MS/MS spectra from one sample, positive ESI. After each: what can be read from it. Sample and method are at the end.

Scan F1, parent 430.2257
**dominant** 273.1853 [C18H25O2+ (loss of C3H11NO4S)],291.1948 [C18H27O3+ (loss of C3H9NO3S)],109.1008 [C8H13+],95.0852 [C7H11+],165.1637 [C12H21+],81.0699 [C6H9+],245.1893 [C17H25O+ (loss of C4H11NO5S)],309.2048 [C18H29O4+ (loss of C3H7NO2S)]
**intermediate** 263.2008 [C17H27O2+ (loss of C4H9NO4S)],123.1162 [C9H15+],227.1784 [C17H23+],189.1636 [C14H21+],121.1009 [C9H13+],122.0266 [C3H8NO2S+],191.1789 [C14H23+],101.0228 [C4H5O3+],83.0853 [C6H11+],67.0534 [C5H7+]
C21H36NO6S+; most likely C21H35NO6S as [M+H]+. No structure assigned. Estimated probability 0.82. Retention 299 s.

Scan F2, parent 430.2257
**dominant** 273.1853 [C18H25O2+ (loss of C3H11NO4S)],109.1008 [C8H13+],291.1955 [C18H27O3+ (loss of C3H9NO3S)],95.0852 [C7H11+],245.1906 [C17H25O+ (loss of C4H11NO5S)],165.1641 [C12H21+],309.2047,81.0701 [C6H9+],263.2007 [C17H27O2+ (loss of C4H9NO4S)]
**intermediate** 189.1630 [C14H21+],83.0855 [C6H11+],191.1797 [C14H23+],123.1162 [C9H15+],101.0229 [C4H5O3+],121.1005 [C9H13+],207.1740 [C14H23O+],227.1791 [C17H23+],179.1793 [C13H23+]
C21H36NO6S+; most likely C21H35NO6S as [M+H]+. No structure assigned. Estimated probability 0.82. Retention 298 s.

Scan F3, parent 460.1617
**dominant** 185.1074 [C12H13N2+]
**intermediate** 242.0550 [C12H8N3O3+],230.0562 [C11H8N3O3+],213.1026 [C13H13N2O+],168.0809 [C12H10N+]
**minor** 144.0806 [C10H10N+],58.0650,129.0450
Tentative composition C24H22N5O5+. This scan alone may not settle the call. Estimated probability 0.80. Retention 303 s.

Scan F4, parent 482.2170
**dominant** 446.1961 [C27H28NO5+ (loss of 2 H2O)],283.1324 [C18H19O3+ (loss of C9H13NO4)],227.1061 [C15H15O2+],464.2067 [C27H30NO6+ (loss of H2O)],418.2000 [C26H28NO4+ (loss of CH2O2 + H2O)]
**intermediate** 255.1376 [C17H19O2+],237.1274 [C17H17O+],159.1159 [C12H15+],301.1433 [C18H21O4+ (loss of C9H11NO3)],265.1220 [C18H17O2+],245.1167 [C15H17O3+],199.1108 [C14H15O+],182.0803 [C9H12NO3+],482.2167 [precursor],420.2162 [C26H30NO4+ (loss of CH2O3)],239.1431 [C17H19O+],436.2095,211.1464
C27H32NO7+; most likely C27H31NO7 as [M+H]+. No structure assigned. Estimated probability 0.89. Retention 305 s.
Candidates for C27H31NO7 [M+H]+, with the chance of each: CC(C=CC(=O)C(C)C(=O)NC(Cc1ccc(O)cc1)C(=O)O)=CC=CC(C)=CC(C)=CC(=O)O (in silico), p=0.10; something else, p=0.90

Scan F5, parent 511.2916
**dominant** 247.1447 [C14H19N2O2+],219.1496 [C13H19N2O+],265.1549 [C14H21N2O3+],72.0807 [C4H10N+]
**intermediate** 120.0809 [C8H10N+],346.2122 [C19H28N3O3+ (loss of C9H11NO2)],166.0863 [C9H12NO2+]
**minor** 199.1435 [C10H19N2O2+],511.2912 [precursor],171.1491,301.1913,364.2226
[M+H]+ of C28H38N4O5; probably Bilaid A, CC(C)C(NC(=O)C(N)Cc1ccccc1)C(=O)NC(C(=O)NC(Cc1ccccc1)C(=O)O)C(C)C or a near isomer. Estimated probability 0.71. Retention 297 s.
Candidates for C28H38N4O5 [M+H]+, with the chance of each: Bilaid A, CC(C)C(NC(=O)C(N)Cc1ccccc1)C(=O)NC(C(=O)NC(Cc1ccccc1)C(=O)O)C(C)C, p=0.71; something else, p=0.29

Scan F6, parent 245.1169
**dominant** 227.1062 [C15H15O2+ (loss of H2O)],199.1112 [C14H15O+ (loss of CH2O2)]
**intermediate** 245.1169 [precursor],171.1165 [C13H15+ (loss of C2H2O3)],209.0974,148.0876,183.1174 [C14H15+ (loss of CH2O3)]
**minor** 143.0863 [C11H11+ (loss of C4H6O3)],168.0934,173.1308,146.0709,185.0945,135.0789,181.1004 [C14H13+ (loss of CH2O2 + H2O)],157.0990,201.1275 [C14H17O+ (loss of CO2)],147.0794 [C10H11O+ (loss of C5H6O2)],123.0811 [C8H11O+ (loss of C7H6O2)]
C15H17O3+; most likely C15H16O3 as [M+H]+. No structure assigned. Estimated probability 0.79. Retention 301 s.

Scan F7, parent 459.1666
**dominant** 185.1078 [C12H13N2+],183.0921 [C12H11N2+],243.1130 [C14H15N2O2+]
**intermediate** 213.1024 [C13H13N2O+],225.1019 [C14H13N2O+],199.1229 [C13H15N2+],197.1067 [C13H13N2+]
**minor** 182.0953 [C13H12N+],168.0799 [C12H10N+],369.1703 [C23H21N4O+ (loss of C2H2O4)],144.0803 [C10H10N+],167.0615,271.1065,185.0707,199.0500,171.0561,213.0646,241.0609
C25H23N4O5+; most likely C25H22N4O5 as [M+H]+. No structure assigned. Estimated probability 0.74. Retention 309 s.
Candidates, with the chance of each: CC(=O)c1nc2ccccc2c(=O)n1C1CC2(OC1=O)c1ccccc1N1C(=O)C(C)(C)NC12 as [M+H]+, p=0.19; CC(=O)N1C2N(C(=O)C1(C)C)c1ccccc1C21CC(n2cnc3ccccc3c2=O)C(=O)O1 as [M+H]+ (in silico), p=0.05; CC(=O)c1nc2ccccc2c(=O)n1C(CC1(O)c2ccccc2N2C(=O)C(C)(C)NC21)C(=O)O as [M+H-H2O]+, p=0.04; something else, p=0.72

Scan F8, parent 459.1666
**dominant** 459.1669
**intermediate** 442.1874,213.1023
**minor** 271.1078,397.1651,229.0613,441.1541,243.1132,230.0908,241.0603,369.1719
Composition C25H23N4O5+; not identified further. This scan alone may not settle the call. Retention 309 s.

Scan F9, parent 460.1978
**dominant** 442.1883 [C25H24N5O3+ (loss of H2O)]
**intermediate** 213.1028 [C13H13N2O+],460.1937 [precursor]
**minor** 230.0924 [C12H12N3O2+]
C25H26N5O4+; most likely C25H25N5O4 as [M+H]+. No structure assigned. Likely class: Diazanaphthalenes. Estimated probability 0.79. Retention 310 s.
Candidates for C25H25N5O4 [M+H]+, with the chance of each: CC1NC(=O)C(CC2(O)c3ccccc3N3C(=O)C(C)(C)NC32)n2c1nc1ccccc1c2=O, p=0.23; CCC1NC2N(C1=O)c1ccccc1C2(O)CC1C(=O)NC(C)c2nc3ccccc3c(=O)n21 (in silico), p=0.09; something else, p=0.68

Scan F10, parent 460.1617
**dominant** 213.1021 [C13H13N2O+],442.1508 [C24H20N5O4+ (loss of H2O)],230.0561 [C11H8N3O3+],242.0559 [C12H8N3O3+]
**intermediate** 442.1838,201.1022 [C12H13N2O+],460.1611 [precursor]
**minor** 214.1051,185.1082,230.0912
C24H22N5O5+; most likely C24H21N5O5 as [M+H]+. No structure assigned. Estimated probability 0.72. Retention 303 s.

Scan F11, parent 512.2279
**dominant** 494.2169 [C28H32NO7+ (loss of H2O)],314.1590 [C15H24NO6+ (loss of C13H10O2)],313.1548,476.2054 [C28H30NO6+ (loss of 2 H2O)],512.2294 [precursor],283.1333 [C18H19O3+],227.1060 [C15H15O2+],245.1158,212.0909 [C10H14NO4+],347.2133,255.1369 [C17H19O2+],301.1443,265.1533
**intermediate** 166.0860 [C9H12NO2+],346.2128 [C21H30O4+•],266.1572,199.1453,159.1152
C28H34NO8+; most likely C28H33NO8 as [M+H]+. No structure assigned. Estimated probability 0.87. Retention 303 s.

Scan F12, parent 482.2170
**dominant** 227.1060 [C15H15O2+],237.1267 [C17H17O+],255.1360,199.1111 [C14H15O+],283.1325 [C18H19O3+ (loss of C9H13NO4)]
**intermediate** 245.1169 [C15H17O3+],136.0756 [C8H10NO+],446.1946 [C27H28NO5+ (loss of 2 H2O)],159.1165 [C12H15+],171.1166 [C13H15+],201.1267 [C14H17O+],239.1436 [C17H19O+],211.1476 [C16H19+],185.0955 [C13H13O+],107.0490 [C7H7O+],265.1228 [C18H17O2+],157.1019 [C12H13+],182.0788
C27H32NO7+; most likely C27H31NO7 as [M+H]+. No structure assigned. Estimated probability 0.87. Retention 304 s.

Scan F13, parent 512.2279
**dominant** 120.0806 [C8H10N+],72.0800 [C4H10N+],121.0839
**intermediate** 199.1113 [C14H15O+],166.0855 [C9H12NO2+],73.0836,227.1070 [C15H15O2+],171.1482,171.1169 [C13H15+]
**minor** 237.1252,185.0957 [C13H13O+],220.1520,219.1488,143.0841,91.0544 [C7H7+],159.0796 [C11H11O+],121.0639 [C8H9O+],43.0168
Composition C28H34NO8+; not identified further. This scan alone may not settle the call. Estimated probability 0.97. Retention 304 s.

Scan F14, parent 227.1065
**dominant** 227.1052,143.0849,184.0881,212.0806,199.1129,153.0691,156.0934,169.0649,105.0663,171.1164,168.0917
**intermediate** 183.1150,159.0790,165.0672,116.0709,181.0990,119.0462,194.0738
Composition C15H15O2+; not identified further. This scan alone may not settle the call. Retention 304 s.

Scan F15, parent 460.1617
**dominant** 213.1025 [C13H13N2O+],242.0565 [C12H8N3O3+],230.0558 [C11H8N3O3+]
**intermediate** 185.1074 [C12H13N2+]
**minor** 201.1026,230.0906,357.0988,271.1054
Tentative composition C24H22N5O5+. Estimated probability 0.81. Retention 303 s.

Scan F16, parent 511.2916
**dominant** 247.1446 [C14H19N2O2+],219.1496 [C13H19N2O+],265.1555,72.0806 [C4H10N+]
**intermediate** 120.0807 [C8H10N+],346.2125 [C19H28N3O3+ (loss of C9H11NO2)],166.0863 [C9H12NO2+],199.1441 [C10H19N2O2+],313.1548 [C18H21N2O3+ (loss of C10H18N2O2)]
**minor** 171.1491 [C9H19N2O+],511.2903 [precursor],301.1911
[M+H]+ of C28H38N4O5; probably Bilaid A, CC(C)C(NC(=O)C(N)Cc1ccccc1)C(=O)NC(C(=O)NC(Cc1ccccc1)C(=O)O)C(C)C or a near isomer. Estimated probability 0.71. Retention 298 s.
Candidates for C28H38N4O5 [M+H]+, with the chance of each: Bilaid A, CC(C)C(NC(=O)C(N)Cc1ccccc1)C(=O)NC(C(=O)NC(Cc1ccccc1)C(=O)O)C(C)C, p=0.71; something else, p=0.29

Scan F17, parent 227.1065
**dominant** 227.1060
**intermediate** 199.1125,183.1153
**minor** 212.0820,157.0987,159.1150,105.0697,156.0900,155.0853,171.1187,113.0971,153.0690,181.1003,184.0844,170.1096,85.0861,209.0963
Composition C15H15O2+; not identified further. Possibly formed in the source. Retention 304 s.

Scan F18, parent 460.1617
**dominant** 185.1078 [C12H13N2+]
**intermediate** 242.0557 [C12H8N3O3+],230.0562 [C11H8N3O3+],213.1023 [C13H13N2O+]
**minor** 144.0804 [C10H10N+],168.0809 [C12H10N+],58.0650,129.0448
Tentative composition C24H22N5O5+. This scan alone may not settle the call. Estimated probability 0.80. Retention 302 s.

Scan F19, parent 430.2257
**dominant** 273.1862,291.1946 [C18H27O3+ (loss of C3H9NO3S)],109.1011 [C8H13+],95.0851 [C7H11+],263.2012 [C17H27O2+ (loss of C4H9NO4S)],165.1638 [C12H21+],199.0872
**intermediate** 309.2058 [C18H29O4+ (loss of C3H7NO2S)],245.1904 [C17H25O+ (loss of C4H11NO5S)],430.2233 [precursor],81.0694 [C6H9+],207.1731,101.0226 [C4H5O3+],179.1806,227.1801 [C17H23+],163.1495,67.0544 [C5H7+],255.1746 [C18H23O+ (loss of C3H13NO5S)]
C21H36NO6S+; most likely C21H35NO6S as [M+H]+. No structure assigned. Estimated probability 0.81. Retention 296 s.

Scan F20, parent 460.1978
**dominant** 213.1028 [C13H13N2O+]
**intermediate** 442.1865 [C25H24N5O3+ (loss of H2O)],230.0922 [C12H12N3O2+],185.1073 [C12H13N2+]
**minor** 272.1096,214.1047,414.1920,271.1080,424.1751
C25H26N5O4+; most likely C25H25N5O4 as [M+H]+. No structure assigned. Likely class: Diazanaphthalenes. Estimated probability 0.86. Retention 311 s.
Candidates for C25H25N5O4 [M+H]+, with the chance of each: CC1NC(=O)C(CC2(O)c3ccccc3N3C(=O)C(C)(C)NC32)n2c1nc1ccccc1c2=O, p=0.38; CCC1NC2N(C1=O)c1ccccc1C2(O)CC1C(=O)NC(C)c2nc3ccccc3c(=O)n21 (in silico), p=0.13; something else, p=0.49

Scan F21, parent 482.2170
**dominant** 227.1060 [C15H15O2+],237.1269 [C17H17O+],199.1113 [C14H15O+],283.1317,255.1375 [C17H19O2+],245.1164 [C15H17O3+],136.0756 [C8H10NO+]
**intermediate** 159.1169 [C12H15+],446.1938,239.1424 [C17H19O+],201.1270 [C14H17O+],211.1480 [C16H19+],185.0955 [C13H13O+],171.1166 [C13H15+],182.0816 [C9H12NO3+],265.1213 [C18H17O2+],162.0535,210.1037 [C15H14O+•]
C27H32NO7+; most likely C27H31NO7 as [M+H]+. No structure assigned. Likely class: Carboxylic acids and derivatives. Estimated probability 0.87. Retention 306 s.

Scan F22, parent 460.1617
**dominant** 213.1027 [C13H13N2O+],230.0564 [C11H8N3O3+],242.0559 [C12H8N3O3+]
**intermediate** 185.1072 [C12H13N2+]
**minor** 201.1024,214.1041
Tentative composition C24H22N5O5+. Estimated probability 0.81. Retention 302 s.

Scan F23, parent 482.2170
**dominant** 446.1962 [C27H28NO5+ (loss of 2 H2O)],283.1328 [C18H19O3+ (loss of C9H13NO4)],227.1063 [C15H15O2+],464.2060 [C27H30NO6+ (loss of H2O)]
**intermediate** 255.1374 [C17H19O2+],418.2009 [C26H28NO4+ (loss of CH2O2 + H2O)],482.2176 [precursor],159.1158 [C12H15+],237.1262 [C17H17O+],245.1156,136.0753 [C8H10NO+],182.0814 [C9H12NO3+],199.1105,265.1212 [C18H17O2+],436.2083,239.1427 [C17H19O+],301.1421,211.1496
C27H32NO7+; most likely C27H31NO7 as [M+H]+. No structure assigned. Likely class: Carboxylic acids and derivatives. Estimated probability 0.89. Retention 304 s.
Candidates for C27H31NO7 [M+H]+, with the chance of each: CC(C=CC(=O)C(C)C(=O)NC(Cc1ccc(O)cc1)C(=O)O)=CC=CC(C)=CC(C)=CC(=O)O (in silico), p=0.10; something else, p=0.90

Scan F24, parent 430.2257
**dominant** 95.0850 [C7H11+],81.0701 [C6H9+],67.0539 [C5H7+],109.1010 [C8H13+],69.0694 [C5H9+]
**intermediate** 55.0540 [C4H7+],93.0696 [C7H9+],79.0539 [C6H7+],119.0847 [C9H11+],107.0853 [C8H11+],83.0857 [C6H11+],91.0535 [C7H7+],105.0700 [C8H9+],57.0694 [C4H9+],121.1008 [C9H13+],101.0225 [C4H5O3+],133.1013 [C10H13+],123.1162 [C9H15+]
Tentative composition C21H36NO6S+. Estimated probability 0.88. Retention 299 s.

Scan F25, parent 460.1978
**dominant** 213.1029 [C13H13N2O+]
**intermediate** 442.1880 [C25H24N5O3+ (loss of H2O)],230.0927 [C12H12N3O2+],185.1076 [C12H13N2+]
**minor** 414.1926
C25H26N5O4+; most likely C25H25N5O4 as [M+H]+. No structure assigned. Likely class: Diazanaphthalenes. Estimated probability 0.86. Retention 307 s.
Candidates for C25H25N5O4 [M+H]+, with the chance of each: CC1NC(=O)C(CC2(O)c3ccccc3N3C(=O)C(C)(C)NC32)n2c1nc1ccccc1c2=O, p=0.38; CCC1NC2N(C1=O)c1ccccc1C2(O)CC1C(=O)NC(C)c2nc3ccccc3c(=O)n21 (in silico), p=0.13; something else, p=0.49

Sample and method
Source: Penicillium atrosanguineum
MS platform: 6545 Q-TOF LC/MS
Preparation in this study: Fungal culture extracts analysed by LC-MS on an Agilent 6545 Q-TOF.
Dataset: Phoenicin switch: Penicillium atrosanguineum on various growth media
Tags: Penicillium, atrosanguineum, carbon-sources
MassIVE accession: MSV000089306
